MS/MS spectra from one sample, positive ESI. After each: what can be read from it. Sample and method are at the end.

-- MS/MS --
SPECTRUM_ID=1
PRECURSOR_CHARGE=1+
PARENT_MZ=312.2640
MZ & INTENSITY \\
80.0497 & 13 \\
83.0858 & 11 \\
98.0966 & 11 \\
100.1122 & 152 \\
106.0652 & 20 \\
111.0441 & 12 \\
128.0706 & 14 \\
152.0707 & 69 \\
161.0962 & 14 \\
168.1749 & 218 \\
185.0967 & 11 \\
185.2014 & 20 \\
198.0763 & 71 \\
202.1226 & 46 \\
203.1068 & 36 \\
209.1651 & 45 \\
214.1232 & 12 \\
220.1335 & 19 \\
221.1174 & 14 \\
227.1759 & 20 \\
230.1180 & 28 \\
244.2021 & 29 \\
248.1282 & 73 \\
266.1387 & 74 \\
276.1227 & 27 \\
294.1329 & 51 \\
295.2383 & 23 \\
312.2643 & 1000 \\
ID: Tentative composition C17H34N3O2+. This scan alone may not settle the call. Confidence 0.88. Elutes at 3.2 min.
Annotated peaks: 80.0497 = C5H6N+; 83.0858 = C6H11+; 98.0966 = C6H12N+; 100.1122 = C6H14N+; 106.0652 = C7H8N+; 111.0441 = C6H7O2+; 128.0706 = C6H10NO2+; 152.0707 = C8H10NO2+; 161.0962 = C11H13O+; 168.1749 = C11H22N+; 185.2014 = C11H25N2+; 209.1651 = C12H21N2O+; 227.1759 = C12H23N2O2+; 244.2021 = C12H26N3O2+; 295.2383 = C17H31N2O2+; 312.2643 = precursor

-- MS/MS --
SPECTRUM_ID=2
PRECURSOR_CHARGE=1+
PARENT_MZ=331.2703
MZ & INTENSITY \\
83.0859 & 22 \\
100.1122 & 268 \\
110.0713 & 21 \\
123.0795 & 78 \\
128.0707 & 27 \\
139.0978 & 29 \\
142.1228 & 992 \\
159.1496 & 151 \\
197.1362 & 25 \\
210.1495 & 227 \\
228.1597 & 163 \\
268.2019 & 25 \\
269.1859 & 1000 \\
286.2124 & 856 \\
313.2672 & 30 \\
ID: Losses from the precursor: C2H7N to 286.2124. Low-mass fragments fit 159.1496 C8H19N2O+, 142.1228 C8H16NO+, 100.1122 C6H14N+. Formula candidates: C16H35N4O3+ 0.16. Elutes at 3.3 min.

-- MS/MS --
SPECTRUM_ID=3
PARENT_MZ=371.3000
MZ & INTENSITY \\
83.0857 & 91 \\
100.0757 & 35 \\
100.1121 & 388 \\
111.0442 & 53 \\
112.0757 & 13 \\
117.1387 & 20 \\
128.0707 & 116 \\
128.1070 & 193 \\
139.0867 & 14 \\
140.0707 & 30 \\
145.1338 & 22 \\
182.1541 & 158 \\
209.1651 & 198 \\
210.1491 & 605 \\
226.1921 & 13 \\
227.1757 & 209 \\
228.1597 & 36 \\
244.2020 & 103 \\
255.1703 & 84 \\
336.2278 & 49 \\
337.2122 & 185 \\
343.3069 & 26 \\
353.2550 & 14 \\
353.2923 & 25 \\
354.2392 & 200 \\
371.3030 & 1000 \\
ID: Low-mass fragments fit 140.0707 C7H10NO2+, 128.1070 C7H14NO+, 128.0707 C6H10NO2+, 111.0442 C6H7O2+, 100.1121 C6H14N+, 100.0757 C5H10NO+, 83.0857 C6H11+. Elutes at 3.3 min.

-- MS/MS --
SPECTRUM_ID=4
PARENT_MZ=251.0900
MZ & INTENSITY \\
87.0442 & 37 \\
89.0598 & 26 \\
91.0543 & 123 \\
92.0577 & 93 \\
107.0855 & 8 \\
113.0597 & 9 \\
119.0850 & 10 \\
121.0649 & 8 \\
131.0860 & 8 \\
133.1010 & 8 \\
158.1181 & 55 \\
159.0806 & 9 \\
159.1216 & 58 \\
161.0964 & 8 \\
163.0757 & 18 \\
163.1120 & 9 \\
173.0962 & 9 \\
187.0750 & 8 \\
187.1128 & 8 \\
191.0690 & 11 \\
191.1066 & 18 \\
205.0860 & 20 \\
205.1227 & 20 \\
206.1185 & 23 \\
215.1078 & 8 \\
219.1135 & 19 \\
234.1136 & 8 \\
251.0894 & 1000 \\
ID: Tentative composition C11H16NaO5+. Elutes at 3.6 min.

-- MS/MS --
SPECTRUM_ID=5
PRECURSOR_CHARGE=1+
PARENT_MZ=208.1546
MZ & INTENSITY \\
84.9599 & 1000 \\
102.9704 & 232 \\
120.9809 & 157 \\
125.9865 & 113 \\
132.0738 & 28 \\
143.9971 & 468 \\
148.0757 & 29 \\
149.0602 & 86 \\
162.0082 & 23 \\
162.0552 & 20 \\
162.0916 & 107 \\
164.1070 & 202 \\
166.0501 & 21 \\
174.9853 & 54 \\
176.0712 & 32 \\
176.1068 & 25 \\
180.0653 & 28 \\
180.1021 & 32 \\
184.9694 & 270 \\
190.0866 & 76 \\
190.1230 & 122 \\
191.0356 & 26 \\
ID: Tentative composition C9H22NO4+. This spectrum alone may not be enough to confirm it. Some main peaks are unassigned, so the spectrum may be mixed. Elutes at 3.8 min.

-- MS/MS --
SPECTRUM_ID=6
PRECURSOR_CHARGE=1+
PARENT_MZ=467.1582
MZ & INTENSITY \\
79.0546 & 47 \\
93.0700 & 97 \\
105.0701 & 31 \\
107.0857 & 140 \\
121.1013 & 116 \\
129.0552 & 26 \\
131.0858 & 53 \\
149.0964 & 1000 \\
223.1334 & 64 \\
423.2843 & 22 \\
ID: Formula candidates: C19H31O11S+ 0.88. If C19H31O11S+: fragment formulas: 223.1334 C13H19O3+, 149.0964 C10H13O+, 131.0858 C10H11+, 121.1013 C9H13+, 107.0857 C8H11+, 93.0700 C7H9+, 79.0546 C6H7+. Elutes at 3.9 min.

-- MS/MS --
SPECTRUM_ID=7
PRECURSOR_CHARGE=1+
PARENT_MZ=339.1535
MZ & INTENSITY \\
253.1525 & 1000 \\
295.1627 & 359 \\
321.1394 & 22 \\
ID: Ion C14H24N2NaO6+, likely [M+Na]+ of C14H24N2O6; structure open. This ion alone may not settle the call. Confidence 0.72. Elutes at 3.9 min.
Annotated peaks: 253.1525 = C11H22N2NaO3+; 295.1627 = C13H24N2NaO4+

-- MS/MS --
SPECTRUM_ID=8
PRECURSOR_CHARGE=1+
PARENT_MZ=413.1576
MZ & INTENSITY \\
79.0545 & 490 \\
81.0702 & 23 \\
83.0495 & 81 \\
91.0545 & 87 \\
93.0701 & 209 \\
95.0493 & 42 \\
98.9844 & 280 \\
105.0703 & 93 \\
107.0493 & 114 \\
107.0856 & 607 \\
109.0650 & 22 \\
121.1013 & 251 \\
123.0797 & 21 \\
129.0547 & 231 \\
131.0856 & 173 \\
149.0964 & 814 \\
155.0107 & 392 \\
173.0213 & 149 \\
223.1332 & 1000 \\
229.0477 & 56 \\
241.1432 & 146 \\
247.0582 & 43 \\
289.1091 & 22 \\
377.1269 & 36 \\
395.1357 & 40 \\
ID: Tentative composition C21H26NaO7+. Confidence 0.59. Elutes at 4.0 min.
Annotated peaks: 79.0545 = C6H7+; 83.0495 = C5H7O+; 91.0545 = C7H7+; 93.0701 = C7H9+; 95.0493 = C6H7O+; 105.0703 = C8H9+; 107.0493 = C7H7O+; 107.0856 = C8H11+; 121.1013 = C9H13+; 129.0547 = C6H9O3+; 131.0856 = C10H11+; 149.0964 = C10H13O+; 173.0213 = C8H6NaO3+; 223.1332 = C13H19O3+; 229.0477 = C11H10NaO4+; 241.1432 = C13H21O4+; 247.0582 = C11H12NaO5+

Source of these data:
Organism or sample type: Pseudo-nitzschia multiseries
Acquired on: Q-Exactive
Extract: unfiltered
Material: culture dissolved organic matter
Study: Pseudonitzschia Metabolomes
MassIVE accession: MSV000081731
